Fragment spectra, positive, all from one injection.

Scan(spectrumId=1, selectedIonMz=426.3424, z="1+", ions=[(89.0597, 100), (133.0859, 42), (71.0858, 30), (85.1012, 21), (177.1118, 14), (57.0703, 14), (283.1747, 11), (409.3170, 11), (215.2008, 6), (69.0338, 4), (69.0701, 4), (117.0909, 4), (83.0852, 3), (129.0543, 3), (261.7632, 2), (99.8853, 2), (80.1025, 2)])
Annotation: Tentatively CCCCCCCCCOCCOCCOCCOCCOCCOCCO or a related isomer (C21H44O7, [M+NH4]+). tR 5.9 min.
Assigned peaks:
- 57.0703 = C4H9+
- 69.0338 = C4H5O+
- 69.0701 = C5H9+
- 71.0858 = C5H11+
- 85.1012 = C6H13+
- 89.0597 = C4H9O2+
- 133.0859 = C6H13O3+
- 177.1118 = C8H17O4+
- 215.2008 = C13H27O2+
- 283.1747 = C12H27O7+
Chance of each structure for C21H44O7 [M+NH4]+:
- CCCCCCCCCOCCOCCOCCOCCOCCOCCO (0.37)
- CC(C)CCCCCCOCCOCCOCCOCCOCCOCCO (in silico) (0.04)
- something else (0.59)

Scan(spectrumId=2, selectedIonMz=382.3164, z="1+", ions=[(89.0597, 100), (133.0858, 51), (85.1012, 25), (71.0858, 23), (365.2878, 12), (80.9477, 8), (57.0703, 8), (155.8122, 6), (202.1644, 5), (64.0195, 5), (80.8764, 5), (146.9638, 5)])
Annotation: Tentatively 3,6,9,12,15-Pentaoxatetracosan-1-ol, CCCCCCCCCOCCOCCOCCOCCOCCO or a related isomer (C19H40O6, [M+NH4]+). Class: Organooxygen compounds. tR 5.9 min.
Assigned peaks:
- 57.0703 = C4H9+
- 71.0858 = C5H11+
- 85.1012 = C6H13+
- 89.0597 = C4H9O2+
- 133.0858 = C6H13O3+
Chance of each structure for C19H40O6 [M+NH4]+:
- 3,6,9,12,15-Pentaoxatetracosan-1-ol, CCCCCCCCCOCCOCCOCCOCCOCCO (0.37)
- CCC(C)CCCCCOCCOCCOCCOCCOCCO (0.07)
- CCCCCCC(C)COCCOCCOCCOCCOCCO (0.07)
- CCCC(C)CCCCOCCOCCOCCOCCOCCO (0.05)
- CCCCCC(C)CCOCCOCCOCCOCCOCCO (0.05)
- something else (0.39)

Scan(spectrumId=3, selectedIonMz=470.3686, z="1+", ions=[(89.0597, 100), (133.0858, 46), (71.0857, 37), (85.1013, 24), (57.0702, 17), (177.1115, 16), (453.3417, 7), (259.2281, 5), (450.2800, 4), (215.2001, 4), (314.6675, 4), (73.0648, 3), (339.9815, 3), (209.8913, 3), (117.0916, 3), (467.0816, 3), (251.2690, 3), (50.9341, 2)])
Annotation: Tentatively CCCCCCCCCOCCOCCOCCOCCOCCOCCOCCO or a related isomer (C23H48O8, [M+NH4]+). Class: Organooxygen compounds. tR 5.9 min.
Assigned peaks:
- 57.0702 = C4H9+
- 71.0857 = C5H11+
- 85.1013 = C6H13+
- 89.0597 = C4H9O2+
- 133.0858 = C6H13O3+
- 177.1115 = C8H17O4+
- 453.3417 = C23H49O8+
Chance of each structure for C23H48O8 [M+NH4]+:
- CCCCCCCCCOCCOCCOCCOCCOCCOCCOCCO (0.41)
- CCC(C)CCCCCOCCOCCOCCOCCOCCOCCOCCO (in silico) (0.03)
- CC(C)CCCCCCOCCOCCOCCOCCOCCOCCOCCO (in silico) (0.03)
- something else (0.53)

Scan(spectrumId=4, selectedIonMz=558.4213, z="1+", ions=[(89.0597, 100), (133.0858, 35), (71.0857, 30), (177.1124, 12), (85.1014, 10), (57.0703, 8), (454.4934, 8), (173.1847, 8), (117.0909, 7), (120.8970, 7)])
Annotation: [M+NH4]+ of C27H56O10; best candidate, uncertain: CCCCCCCCCOCCOCCOCCOCCOCCOCCOCCOCCOCCO. tR 5.9 min.
Assigned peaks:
- 57.0703 = C4H9+
- 71.0857 = C5H11+
- 85.1014 = C6H13+
- 89.0597 = C4H9O2+
- 117.0909 = C6H13O2+
- 133.0858 = C6H13O3+
- 177.1124 = C8H17O4+
Chance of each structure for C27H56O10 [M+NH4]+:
- CCCCCCCCCOCCOCCOCCOCCOCCOCCOCCOCCOCCO (0.54)
- something else (0.46)

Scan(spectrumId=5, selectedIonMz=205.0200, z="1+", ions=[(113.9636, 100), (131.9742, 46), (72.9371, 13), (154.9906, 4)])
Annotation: Likely inorganic or metal-containing ion. tR 5.9 min.

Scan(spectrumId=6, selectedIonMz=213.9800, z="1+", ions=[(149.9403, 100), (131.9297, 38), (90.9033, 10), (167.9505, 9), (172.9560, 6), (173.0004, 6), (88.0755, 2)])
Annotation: Likely inorganic or metal-containing ion. tR 6.0 min.

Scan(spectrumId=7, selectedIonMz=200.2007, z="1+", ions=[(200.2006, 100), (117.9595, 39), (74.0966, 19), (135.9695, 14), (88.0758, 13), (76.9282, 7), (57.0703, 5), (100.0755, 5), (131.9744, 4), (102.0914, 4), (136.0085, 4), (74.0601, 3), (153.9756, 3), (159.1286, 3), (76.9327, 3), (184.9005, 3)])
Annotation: The ion is C12H26NO+. This scan alone may not settle the call. tR 6.0 min.

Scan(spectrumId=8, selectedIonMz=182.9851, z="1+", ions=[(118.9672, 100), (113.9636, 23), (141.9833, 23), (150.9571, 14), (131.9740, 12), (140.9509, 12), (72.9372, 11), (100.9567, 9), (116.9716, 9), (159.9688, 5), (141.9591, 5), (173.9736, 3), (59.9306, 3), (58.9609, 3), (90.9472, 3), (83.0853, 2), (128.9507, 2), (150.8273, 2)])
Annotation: Likely inorganic or metal-containing ion. tR 6.1 min.

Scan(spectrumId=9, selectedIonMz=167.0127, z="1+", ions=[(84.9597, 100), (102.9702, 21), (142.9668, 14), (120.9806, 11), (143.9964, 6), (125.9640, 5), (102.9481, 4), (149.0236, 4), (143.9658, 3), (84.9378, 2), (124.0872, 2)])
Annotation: Likely inorganic or metal-containing ion. tR 6.1 min.

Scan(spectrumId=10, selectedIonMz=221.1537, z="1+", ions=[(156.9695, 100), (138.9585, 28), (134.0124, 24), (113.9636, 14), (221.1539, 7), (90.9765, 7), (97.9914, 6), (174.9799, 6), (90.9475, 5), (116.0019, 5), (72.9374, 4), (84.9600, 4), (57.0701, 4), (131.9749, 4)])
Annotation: Best ion formula, uncertain: C14H21O2+. This scan alone may not settle the call. Much of the strong signal is not assigned to this ion. tR 6.1 min.

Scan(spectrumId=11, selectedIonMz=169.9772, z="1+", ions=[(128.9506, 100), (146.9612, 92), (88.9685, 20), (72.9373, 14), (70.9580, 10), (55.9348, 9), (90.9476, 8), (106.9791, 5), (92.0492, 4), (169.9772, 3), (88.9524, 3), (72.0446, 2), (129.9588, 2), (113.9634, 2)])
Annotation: Likely inorganic or metal-containing ion. tR 6.1 min.

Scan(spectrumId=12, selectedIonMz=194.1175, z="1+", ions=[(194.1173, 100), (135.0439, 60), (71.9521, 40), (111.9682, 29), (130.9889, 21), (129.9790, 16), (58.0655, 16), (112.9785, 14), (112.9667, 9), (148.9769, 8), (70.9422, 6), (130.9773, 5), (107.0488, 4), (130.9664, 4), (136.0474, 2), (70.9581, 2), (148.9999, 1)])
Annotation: C11H16NO2+; most likely C11H16NO2 as [M]+. No structure assigned. tR 6.2 min.

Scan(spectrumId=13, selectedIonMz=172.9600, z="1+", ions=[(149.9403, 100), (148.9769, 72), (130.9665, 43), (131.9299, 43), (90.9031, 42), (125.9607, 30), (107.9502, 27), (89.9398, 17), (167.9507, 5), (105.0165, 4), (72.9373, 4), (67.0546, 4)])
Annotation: Likely inorganic or metal-containing ion. tR 6.2 min.

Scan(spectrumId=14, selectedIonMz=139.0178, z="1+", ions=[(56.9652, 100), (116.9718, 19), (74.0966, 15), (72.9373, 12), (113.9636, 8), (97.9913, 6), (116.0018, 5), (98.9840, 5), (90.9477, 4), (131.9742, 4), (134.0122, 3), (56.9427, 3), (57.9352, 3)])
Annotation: Likely inorganic or metal-containing ion. tR 6.2 min.

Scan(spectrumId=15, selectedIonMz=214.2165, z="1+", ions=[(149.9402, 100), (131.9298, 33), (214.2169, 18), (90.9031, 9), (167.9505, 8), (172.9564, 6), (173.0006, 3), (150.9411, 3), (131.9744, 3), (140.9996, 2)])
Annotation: Likely inorganic or metal-containing ion. tR 6.2 min.

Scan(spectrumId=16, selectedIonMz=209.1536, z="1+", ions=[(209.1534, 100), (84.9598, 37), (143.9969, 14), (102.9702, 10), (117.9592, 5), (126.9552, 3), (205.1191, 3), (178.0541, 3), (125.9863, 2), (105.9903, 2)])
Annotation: The ion is C13H21O2+. This scan alone may not settle the call. tR 6.2 min.

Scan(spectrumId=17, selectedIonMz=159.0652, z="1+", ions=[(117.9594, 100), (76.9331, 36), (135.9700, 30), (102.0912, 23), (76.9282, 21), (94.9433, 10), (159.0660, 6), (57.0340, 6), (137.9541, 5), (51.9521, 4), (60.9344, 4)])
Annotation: Likely inorganic or metal-containing ion. tR 6.3 min.

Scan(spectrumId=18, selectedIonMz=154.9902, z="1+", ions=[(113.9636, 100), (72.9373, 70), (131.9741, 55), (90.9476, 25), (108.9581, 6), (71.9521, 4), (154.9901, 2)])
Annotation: Likely inorganic or metal-containing ion. tR 6.3 min.

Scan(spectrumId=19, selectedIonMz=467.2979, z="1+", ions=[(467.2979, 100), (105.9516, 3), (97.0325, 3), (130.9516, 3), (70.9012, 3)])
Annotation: Best ion formula, uncertain: C24H44NaO7+. This ion alone may not settle the call. tR 6.3 min.

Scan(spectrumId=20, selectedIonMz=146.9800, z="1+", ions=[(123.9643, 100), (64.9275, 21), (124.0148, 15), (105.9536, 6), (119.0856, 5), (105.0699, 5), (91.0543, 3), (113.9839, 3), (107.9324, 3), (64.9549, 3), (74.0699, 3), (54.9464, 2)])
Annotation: Likely inorganic or metal-containing ion. This scan alone may not settle the call. tR 6.3 min.

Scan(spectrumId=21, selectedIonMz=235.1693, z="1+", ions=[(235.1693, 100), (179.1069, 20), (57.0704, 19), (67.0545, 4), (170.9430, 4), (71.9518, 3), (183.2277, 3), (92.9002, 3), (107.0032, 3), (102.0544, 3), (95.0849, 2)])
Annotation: [M+H]+ of C15H22O2, probably 3,5-Ditert-butyl-4-hydroxybenzaldehyde, CC(C)(C)c1cc(C=O)cc(C(C)(C)C)c1O. tR 6.3 min.
Assigned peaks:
- 57.0704 = C4H9+ (piece *C(C)(C)C)
- 67.0545 = C5H7+
- 95.0849 = C7H11+
- 179.1069 = C11H15O2+ (piece *c1cc(C=O)cc(C(C)(C)C)c1O)
- 235.1693 = C15H23O2+ (precursor)
Chance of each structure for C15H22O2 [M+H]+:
- 3,5-Ditert-butyl-4-hydroxybenzaldehyde, CC(C)(C)c1cc(C=O)cc(C(C)(C)C)c1O (0.84)
- 3,5-Di-tert-butylsalicylaldehyde, CC(C)(C)c1cc(C=O)c(O)c(C(C)(C)C)c1 (0.06)
- something else (0.10)

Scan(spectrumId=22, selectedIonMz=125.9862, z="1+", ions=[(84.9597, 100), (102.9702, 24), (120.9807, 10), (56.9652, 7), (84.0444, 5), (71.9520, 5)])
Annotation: Probably not a sample metabolite as such: calcium adduct ion, CaC3H4NO2+. tR 6.3 min.

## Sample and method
Sample origin: Homo sapiens
Mass spectrometer: Q Exactive
Preparation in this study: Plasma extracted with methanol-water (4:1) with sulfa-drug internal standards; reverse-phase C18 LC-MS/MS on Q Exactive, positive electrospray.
Extract: methanol-water (4:1)
Method: C18 positive mode Q Exactive
Time: Visit2
Clinical group: sleep deprivation
Sampling clock time: 11:15
Material: blood plasma
Project: ONR Primary - Human-Plasma
Keywords: GNPS, metabolomics, sleep, humans
